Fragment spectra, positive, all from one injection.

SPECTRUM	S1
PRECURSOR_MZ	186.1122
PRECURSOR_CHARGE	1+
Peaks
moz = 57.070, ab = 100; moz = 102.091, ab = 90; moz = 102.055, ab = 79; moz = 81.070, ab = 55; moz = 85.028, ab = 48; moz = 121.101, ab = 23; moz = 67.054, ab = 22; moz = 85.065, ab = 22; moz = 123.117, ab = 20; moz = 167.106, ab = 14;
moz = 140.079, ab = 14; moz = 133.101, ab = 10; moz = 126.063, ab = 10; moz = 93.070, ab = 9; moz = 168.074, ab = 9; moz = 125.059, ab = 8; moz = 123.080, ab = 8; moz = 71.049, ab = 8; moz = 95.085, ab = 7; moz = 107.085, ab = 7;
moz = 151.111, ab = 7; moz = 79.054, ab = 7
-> Likely formula C9H15NO3 ([M+H]+, ion C9H16NO3+). tR 3.5 min.
Candidates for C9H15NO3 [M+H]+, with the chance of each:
- CC(=O)CC(=O)NC(=O)CC(C)C (in silico) (0.07)
- 2-methyl-N-(3-oxobutanoyl)butanamide, CCC(C)C(=O)NC(=O)CC(C)=O (0.06)
- N-(3-oxobutanoyl)pentanamide, CCCCC(=O)NC(=O)CC(C)=O (0.04)
- something else (0.83)
Fragment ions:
- 125.059 = C7H9O2+ loss of C2H7NO
- 123.080 = C8H11O+ loss of CH5NO2
- 107.085 = C8H11+ loss of CH5NO3
- 102.091 = C5H12NO+ loss of C4H4O2
- 102.055 = C4H8NO2+ loss of C5H8O
- 95.085 = C7H11+ loss of C2H5NO3
- 93.070 = C7H9+ loss of C2H7NO3
- 85.065 = C5H9O+
- 85.028 = C4H5O2+
- 81.070 = C6H9+
- 79.054 = C6H7+
- 71.049 = C4H7O+
- 67.054 = C5H7+
- 57.070 = C4H9+

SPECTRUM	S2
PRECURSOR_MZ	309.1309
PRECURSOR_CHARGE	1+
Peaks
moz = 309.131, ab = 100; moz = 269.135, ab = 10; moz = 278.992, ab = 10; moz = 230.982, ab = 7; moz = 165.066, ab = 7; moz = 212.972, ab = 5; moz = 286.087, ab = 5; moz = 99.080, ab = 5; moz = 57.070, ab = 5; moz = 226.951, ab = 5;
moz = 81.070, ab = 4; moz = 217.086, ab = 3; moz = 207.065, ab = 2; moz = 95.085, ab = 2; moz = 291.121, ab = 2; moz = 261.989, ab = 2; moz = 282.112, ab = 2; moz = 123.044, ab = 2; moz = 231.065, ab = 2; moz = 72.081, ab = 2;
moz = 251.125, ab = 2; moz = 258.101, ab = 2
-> Best ion formula, uncertain: C14H22NaO6+. This ion alone may not settle the call. tR 3.5 min.

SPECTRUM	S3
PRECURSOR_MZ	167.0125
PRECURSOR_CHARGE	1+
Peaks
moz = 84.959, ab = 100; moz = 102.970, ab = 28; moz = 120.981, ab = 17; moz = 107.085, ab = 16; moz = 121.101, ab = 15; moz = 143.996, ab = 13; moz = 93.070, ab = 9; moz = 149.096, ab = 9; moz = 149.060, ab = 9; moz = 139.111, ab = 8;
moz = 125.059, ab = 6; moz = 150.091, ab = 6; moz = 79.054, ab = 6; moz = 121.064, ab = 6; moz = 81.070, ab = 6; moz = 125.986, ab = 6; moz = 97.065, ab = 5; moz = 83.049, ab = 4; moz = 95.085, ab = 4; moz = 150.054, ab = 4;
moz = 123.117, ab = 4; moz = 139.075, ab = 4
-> Probably not a sample metabolite as such: calcium adduct ion, CaC5H7N2O2+. tR 3.5 min.

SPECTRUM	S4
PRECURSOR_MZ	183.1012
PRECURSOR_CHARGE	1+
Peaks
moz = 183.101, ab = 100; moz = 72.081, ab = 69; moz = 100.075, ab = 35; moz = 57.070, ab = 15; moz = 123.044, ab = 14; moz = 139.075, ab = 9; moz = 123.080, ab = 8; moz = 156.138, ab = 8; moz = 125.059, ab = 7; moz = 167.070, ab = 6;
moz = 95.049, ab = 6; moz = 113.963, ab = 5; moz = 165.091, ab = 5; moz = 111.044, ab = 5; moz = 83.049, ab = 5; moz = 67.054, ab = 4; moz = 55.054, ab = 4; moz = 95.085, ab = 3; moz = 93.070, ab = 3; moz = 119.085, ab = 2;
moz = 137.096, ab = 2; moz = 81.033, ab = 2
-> Composition C10H15O3+; not identified further. tR 3.7 min.

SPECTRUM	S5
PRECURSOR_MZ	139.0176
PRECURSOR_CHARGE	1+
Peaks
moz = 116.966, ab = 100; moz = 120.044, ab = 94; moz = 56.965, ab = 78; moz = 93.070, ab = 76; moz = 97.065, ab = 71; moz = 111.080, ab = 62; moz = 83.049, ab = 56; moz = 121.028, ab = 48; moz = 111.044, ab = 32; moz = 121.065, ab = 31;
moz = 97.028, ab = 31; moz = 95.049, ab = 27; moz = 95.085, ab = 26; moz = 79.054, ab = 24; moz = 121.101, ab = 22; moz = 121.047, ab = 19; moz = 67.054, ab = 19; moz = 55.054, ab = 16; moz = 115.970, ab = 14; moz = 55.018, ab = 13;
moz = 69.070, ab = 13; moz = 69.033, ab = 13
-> Low-mass fragments fit 55.054 C4H7+. tR 3.7 min.

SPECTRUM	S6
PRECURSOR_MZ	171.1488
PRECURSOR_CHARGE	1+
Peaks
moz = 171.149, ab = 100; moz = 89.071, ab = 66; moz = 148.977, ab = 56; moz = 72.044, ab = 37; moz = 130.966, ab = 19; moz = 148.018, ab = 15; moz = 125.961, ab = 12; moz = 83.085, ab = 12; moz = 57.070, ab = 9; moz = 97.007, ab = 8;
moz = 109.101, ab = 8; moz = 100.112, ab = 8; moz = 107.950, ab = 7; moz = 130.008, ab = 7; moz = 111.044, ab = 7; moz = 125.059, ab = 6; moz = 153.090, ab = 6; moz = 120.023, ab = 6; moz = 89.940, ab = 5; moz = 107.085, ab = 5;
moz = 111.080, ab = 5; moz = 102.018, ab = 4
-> [M+H]+ of C9H18N2O; best candidate, uncertain: 3-Cyclohexyl-1,1-dimethylurea, CN(C)C(=O)NC1CCCCC1. tR 3.7 min.
Candidates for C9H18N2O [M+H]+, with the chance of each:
- 3-Cyclohexyl-1,1-dimethylurea, CN(C)C(=O)NC1CCCCC1 (0.57)
- something else (0.43)
Fragment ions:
- 171.149 = precursor
- 111.080 = C7H11O+ loss of C2H8N2
- 109.101 = C8H13+ loss of CH6N2O
- 107.085 = C8H11+ loss of CH8N2O
- 100.112 = C6H14N+ loss of C3H5NO
- 89.071 = C3H9N2O+ loss of C6H10
- 83.085 = C6H11+ loss of C3H8N2O
- 72.044 = C3H6NO+ loss of C6H13N
- 57.070 = C4H9+

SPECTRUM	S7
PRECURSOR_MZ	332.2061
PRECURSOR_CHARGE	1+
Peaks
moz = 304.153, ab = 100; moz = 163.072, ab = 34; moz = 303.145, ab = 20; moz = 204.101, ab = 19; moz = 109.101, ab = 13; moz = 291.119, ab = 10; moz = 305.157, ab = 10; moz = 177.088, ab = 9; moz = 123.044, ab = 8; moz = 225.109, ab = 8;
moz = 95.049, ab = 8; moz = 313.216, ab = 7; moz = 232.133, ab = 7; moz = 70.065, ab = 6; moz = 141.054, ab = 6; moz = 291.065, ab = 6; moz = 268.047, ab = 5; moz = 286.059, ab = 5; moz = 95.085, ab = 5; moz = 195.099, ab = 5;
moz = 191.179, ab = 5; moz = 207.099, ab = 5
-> Best ion formula, uncertain: C16H30NO6+. This scan alone may not settle the call. tR 3.7 min.

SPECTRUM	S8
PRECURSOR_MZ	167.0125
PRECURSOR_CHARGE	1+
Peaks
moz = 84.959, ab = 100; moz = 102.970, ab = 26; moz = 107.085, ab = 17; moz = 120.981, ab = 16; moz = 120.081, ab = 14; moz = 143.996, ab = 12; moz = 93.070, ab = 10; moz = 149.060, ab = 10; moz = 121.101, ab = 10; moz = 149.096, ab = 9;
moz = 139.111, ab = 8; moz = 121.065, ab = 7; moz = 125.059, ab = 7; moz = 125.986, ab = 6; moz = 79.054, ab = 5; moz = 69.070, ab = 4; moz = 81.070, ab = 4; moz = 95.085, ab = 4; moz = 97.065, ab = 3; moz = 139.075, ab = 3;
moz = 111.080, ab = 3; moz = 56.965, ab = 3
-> Likely inorganic or metal-containing ion. This scan alone may not settle the call. tR 3.8 min.

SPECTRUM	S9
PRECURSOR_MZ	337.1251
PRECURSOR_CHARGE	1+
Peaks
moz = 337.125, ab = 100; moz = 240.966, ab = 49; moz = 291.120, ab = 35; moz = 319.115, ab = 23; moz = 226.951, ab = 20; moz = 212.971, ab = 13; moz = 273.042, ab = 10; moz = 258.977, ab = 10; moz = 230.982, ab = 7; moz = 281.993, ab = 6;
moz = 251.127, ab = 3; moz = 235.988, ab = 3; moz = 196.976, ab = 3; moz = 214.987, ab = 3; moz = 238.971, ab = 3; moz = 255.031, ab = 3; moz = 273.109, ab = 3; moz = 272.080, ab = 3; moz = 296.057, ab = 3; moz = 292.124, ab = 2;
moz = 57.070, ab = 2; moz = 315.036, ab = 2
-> Likely formula C15H22O7 ([M+Na]+, ion C15H22NaO7+). tR 3.8 min.

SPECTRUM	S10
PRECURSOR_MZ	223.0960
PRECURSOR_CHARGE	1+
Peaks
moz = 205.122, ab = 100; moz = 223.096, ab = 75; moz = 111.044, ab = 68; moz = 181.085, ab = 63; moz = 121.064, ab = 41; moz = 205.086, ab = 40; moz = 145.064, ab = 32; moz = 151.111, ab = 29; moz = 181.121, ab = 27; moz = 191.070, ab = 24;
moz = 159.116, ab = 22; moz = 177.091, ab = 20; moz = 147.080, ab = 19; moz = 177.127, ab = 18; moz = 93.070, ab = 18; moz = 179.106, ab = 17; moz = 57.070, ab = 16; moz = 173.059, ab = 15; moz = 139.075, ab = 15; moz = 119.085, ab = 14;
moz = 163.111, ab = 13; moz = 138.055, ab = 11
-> Composition C12H15O4+; not identified further. tR 3.8 min.
Fragment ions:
- 223.096 = precursor
- 205.086 = C12H13O3+ loss of H2O
- 191.070 = C11H11O3+ loss of CH4O
- 181.085 = C10H13O3+ loss of C2H2O
- 179.106 = C11H15O2+ loss of CO2
- 177.091 = C11H13O2+ loss of CH2O2
- 173.059 = C11H9O2+ loss of CH6O2
- 151.111 = C10H15O+ loss of C2O3
- 147.080 = C10H11O+ loss of C2H4O3
- 145.064 = C10H9O+ loss of C2H6O3
- 139.075 = C8H11O2+ loss of C4H4O2
- 121.064 = C8H9O+
- 119.085 = C9H11+
- 111.044 = C6H7O2+
- 93.070 = C7H9+
- 57.070 = C4H9+

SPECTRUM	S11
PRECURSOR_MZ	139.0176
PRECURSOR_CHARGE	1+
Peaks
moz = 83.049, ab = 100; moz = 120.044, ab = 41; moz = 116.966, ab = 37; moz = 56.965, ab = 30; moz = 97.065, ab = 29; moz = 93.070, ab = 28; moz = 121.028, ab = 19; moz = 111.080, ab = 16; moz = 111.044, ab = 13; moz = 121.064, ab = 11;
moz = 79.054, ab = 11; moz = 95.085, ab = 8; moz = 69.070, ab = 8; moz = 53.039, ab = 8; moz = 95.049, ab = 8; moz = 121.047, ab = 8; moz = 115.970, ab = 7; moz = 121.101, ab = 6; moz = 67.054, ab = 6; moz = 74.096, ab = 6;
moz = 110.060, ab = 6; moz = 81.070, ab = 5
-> Probably not a sample metabolite as such: calcium adduct ion, CaC4H7N2O+. This scan alone may not settle the call. tR 3.8 min.

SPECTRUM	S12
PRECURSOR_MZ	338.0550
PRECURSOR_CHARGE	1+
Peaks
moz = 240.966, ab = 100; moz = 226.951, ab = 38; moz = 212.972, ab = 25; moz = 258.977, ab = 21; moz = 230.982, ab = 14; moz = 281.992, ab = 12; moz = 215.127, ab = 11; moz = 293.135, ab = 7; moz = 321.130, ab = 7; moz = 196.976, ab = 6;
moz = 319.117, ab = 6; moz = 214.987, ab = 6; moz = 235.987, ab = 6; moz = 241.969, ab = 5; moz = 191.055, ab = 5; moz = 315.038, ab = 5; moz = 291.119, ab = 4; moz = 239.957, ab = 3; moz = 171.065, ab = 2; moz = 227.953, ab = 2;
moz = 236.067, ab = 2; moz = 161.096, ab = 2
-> Likely inorganic or metal-containing ion. tR 3.9 min.

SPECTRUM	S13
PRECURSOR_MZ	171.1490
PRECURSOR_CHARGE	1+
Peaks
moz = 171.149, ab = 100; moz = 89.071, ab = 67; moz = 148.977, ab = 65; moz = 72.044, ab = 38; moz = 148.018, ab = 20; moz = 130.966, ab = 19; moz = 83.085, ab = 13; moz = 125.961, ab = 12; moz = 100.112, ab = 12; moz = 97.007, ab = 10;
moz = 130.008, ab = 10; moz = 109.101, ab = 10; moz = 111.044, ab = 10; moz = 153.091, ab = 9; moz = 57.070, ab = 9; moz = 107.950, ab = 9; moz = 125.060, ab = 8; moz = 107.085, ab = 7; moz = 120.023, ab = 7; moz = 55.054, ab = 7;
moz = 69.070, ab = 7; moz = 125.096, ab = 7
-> Likely formula C9H18N2O ([M+H]+, ion C9H19N2O+). tR 3.9 min.

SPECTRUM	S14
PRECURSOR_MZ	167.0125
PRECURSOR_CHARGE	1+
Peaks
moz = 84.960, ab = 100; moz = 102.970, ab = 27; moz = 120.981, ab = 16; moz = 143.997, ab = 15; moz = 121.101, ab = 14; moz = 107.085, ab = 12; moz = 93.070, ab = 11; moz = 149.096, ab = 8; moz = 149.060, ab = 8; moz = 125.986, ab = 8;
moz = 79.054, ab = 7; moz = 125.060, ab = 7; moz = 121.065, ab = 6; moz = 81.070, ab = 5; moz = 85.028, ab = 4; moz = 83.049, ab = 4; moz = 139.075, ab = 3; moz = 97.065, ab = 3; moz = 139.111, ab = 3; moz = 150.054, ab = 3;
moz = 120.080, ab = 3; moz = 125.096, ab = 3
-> Likely inorganic or metal-containing ion. tR 4.0 min.

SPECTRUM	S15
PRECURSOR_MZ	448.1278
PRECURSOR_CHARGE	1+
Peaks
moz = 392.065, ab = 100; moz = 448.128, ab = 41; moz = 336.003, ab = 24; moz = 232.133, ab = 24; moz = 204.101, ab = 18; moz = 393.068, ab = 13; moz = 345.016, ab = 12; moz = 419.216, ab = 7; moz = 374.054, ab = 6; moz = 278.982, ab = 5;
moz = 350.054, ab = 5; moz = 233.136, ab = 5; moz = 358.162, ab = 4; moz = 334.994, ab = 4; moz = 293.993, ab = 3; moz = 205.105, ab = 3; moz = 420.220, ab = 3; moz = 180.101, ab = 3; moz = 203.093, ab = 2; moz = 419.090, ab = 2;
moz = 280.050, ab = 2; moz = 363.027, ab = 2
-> Mass differences fit C4H8 to 392.065. Formula candidates: C18H28NO8P2+ 0.43. tR 4.0 min.

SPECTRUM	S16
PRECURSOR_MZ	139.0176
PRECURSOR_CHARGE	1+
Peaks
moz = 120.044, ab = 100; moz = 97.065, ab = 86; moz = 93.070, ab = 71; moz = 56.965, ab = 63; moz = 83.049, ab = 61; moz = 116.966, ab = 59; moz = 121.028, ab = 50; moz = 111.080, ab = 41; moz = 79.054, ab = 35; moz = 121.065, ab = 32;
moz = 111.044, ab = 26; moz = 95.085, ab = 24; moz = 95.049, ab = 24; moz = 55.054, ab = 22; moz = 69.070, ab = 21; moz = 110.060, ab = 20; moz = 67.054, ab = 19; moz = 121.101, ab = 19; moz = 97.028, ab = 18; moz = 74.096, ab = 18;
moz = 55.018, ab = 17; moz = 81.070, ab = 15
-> Probably not a sample metabolite as such: calcium adduct ion, CaC4H7N2O+. This scan alone may not settle the call. tR 4.0 min.

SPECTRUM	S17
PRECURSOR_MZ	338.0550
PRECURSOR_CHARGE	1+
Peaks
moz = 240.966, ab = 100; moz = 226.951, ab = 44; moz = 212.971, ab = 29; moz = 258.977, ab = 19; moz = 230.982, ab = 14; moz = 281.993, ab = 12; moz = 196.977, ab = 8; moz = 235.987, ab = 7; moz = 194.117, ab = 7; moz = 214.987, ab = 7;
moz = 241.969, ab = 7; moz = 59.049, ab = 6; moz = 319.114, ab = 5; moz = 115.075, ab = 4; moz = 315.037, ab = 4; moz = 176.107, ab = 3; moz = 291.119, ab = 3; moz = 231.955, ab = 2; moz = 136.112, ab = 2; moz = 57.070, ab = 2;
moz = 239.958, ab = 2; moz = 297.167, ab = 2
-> Likely inorganic or metal-containing ion. tR 4.1 min.

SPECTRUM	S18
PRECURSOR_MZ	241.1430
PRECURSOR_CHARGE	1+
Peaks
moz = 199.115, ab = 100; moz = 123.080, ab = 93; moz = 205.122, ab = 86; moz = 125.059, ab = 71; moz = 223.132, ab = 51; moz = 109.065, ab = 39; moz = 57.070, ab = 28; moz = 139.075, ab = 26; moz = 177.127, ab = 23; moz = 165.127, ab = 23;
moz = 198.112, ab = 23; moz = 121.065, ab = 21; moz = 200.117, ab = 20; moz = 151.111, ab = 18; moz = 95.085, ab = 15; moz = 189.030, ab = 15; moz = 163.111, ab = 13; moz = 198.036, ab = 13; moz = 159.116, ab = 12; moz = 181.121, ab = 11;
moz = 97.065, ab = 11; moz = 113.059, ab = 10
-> Likely formula C13H20O4 ([M+H]+, ion C13H21O4+). tR 4.1 min.
Fragment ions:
- 223.132 = C13H19O3+ loss of H2O
- 205.122 = C13H17O2+ loss of 2 H2O
- 181.121 = C11H17O2+ loss of C2H4O2
- 177.127 = C12H17O+ loss of CH2O2 + H2O
- 165.127 = C11H17O+ loss of C2H4O3
- 163.111 = C11H15O+ loss of C2H6O3
- 159.116 = C12H15+ loss of CH6O4
- 151.111 = C10H15O+ loss of C3H6O3
- 139.075 = C8H11O2+
- 125.059 = C7H9O2+
- 123.080 = C8H11O+
- 121.065 = C8H9O+
- 113.059 = C6H9O2+
- 109.065 = C7H9O+
- 97.065 = C6H9O+
- 95.085 = C7H11+
- 57.070 = C4H9+

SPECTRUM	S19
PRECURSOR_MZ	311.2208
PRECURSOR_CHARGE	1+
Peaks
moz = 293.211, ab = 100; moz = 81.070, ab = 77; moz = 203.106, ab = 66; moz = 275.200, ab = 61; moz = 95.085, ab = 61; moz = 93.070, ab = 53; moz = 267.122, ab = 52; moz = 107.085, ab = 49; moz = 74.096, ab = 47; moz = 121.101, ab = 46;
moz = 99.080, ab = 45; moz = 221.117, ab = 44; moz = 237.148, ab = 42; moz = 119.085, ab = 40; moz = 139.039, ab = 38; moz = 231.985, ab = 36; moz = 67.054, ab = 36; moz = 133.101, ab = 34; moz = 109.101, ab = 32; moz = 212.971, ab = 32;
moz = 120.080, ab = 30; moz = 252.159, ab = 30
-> Mass differences fit H2O to 293.211, 2 H2O to 275.200. Low-mass fragments fit 139.039 C7H7O3+, 133.101 C10H13+, 121.101 C9H13+, 120.080 C8H10N+, 119.085 C9H11+, 109.101 C8H13+, 107.085 C8H11+, 99.080 C6H11O+, 95.085 C7H11+, 93.070 C7H9+, 81.070 C6H9+, 74.096 C4H12N+, 67.054 C5H7+. tR 4.1 min.

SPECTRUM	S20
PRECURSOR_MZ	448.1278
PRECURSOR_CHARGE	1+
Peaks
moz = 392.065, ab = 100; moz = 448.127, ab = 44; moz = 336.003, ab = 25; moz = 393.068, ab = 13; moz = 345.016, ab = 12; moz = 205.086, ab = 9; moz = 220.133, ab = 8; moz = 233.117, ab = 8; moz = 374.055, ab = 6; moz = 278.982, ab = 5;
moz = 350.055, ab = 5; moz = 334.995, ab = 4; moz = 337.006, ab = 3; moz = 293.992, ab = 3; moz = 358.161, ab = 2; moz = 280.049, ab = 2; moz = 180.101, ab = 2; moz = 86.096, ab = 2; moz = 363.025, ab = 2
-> Likely metal adduct ion. tR 4.2 min.

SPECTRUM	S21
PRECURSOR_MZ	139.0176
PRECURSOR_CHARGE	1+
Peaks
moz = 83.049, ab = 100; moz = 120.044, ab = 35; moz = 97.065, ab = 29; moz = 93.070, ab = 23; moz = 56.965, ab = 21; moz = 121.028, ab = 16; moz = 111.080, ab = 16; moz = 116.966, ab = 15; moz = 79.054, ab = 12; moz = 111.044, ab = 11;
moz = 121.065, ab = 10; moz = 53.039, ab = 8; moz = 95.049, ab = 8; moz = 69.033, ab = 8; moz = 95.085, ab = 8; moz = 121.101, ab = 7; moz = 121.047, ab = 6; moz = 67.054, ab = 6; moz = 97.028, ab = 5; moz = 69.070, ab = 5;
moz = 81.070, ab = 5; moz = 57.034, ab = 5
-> Probably not a sample metabolite as such: calcium adduct ion, CaC4H7N2O+. This scan alone may not settle the call. tR 4.2 min.

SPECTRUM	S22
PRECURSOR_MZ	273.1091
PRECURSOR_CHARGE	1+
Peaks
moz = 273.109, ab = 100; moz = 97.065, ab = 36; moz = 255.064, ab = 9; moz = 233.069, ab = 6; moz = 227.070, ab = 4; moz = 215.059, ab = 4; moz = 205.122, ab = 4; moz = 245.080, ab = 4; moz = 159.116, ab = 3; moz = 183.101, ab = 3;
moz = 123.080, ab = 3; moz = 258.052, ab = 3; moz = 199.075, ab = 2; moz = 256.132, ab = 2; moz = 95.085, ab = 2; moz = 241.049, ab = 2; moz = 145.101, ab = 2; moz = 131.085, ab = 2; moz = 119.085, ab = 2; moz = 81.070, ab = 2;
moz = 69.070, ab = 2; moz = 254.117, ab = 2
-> Best ion formula, uncertain: C14H18NaO4+. tR 4.3 min.
Fragment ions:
- 273.109 = precursor
- 205.122 = C13H17O2+ loss of CHNaO2
- 199.075 = C13H11O2+ loss of CH7NaO2
- 183.101 = C10H15O3+ loss of C4H3NaO
- 159.116 = C12H15+
- 145.101 = C11H13+
- 131.085 = C10H11+
- 123.080 = C8H11O+
- 119.085 = C9H11+
- 97.065 = C6H9O+
- 95.085 = C7H11+
- 81.070 = C6H9+
- 69.070 = C5H9+

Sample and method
Organism or sample type: Alternaria
Mass spectrometer: Q Exactive
Sample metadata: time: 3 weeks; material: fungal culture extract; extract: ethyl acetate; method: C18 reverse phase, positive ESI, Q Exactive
Study: Chemical and Genetic Fungal Diversity
MassIVE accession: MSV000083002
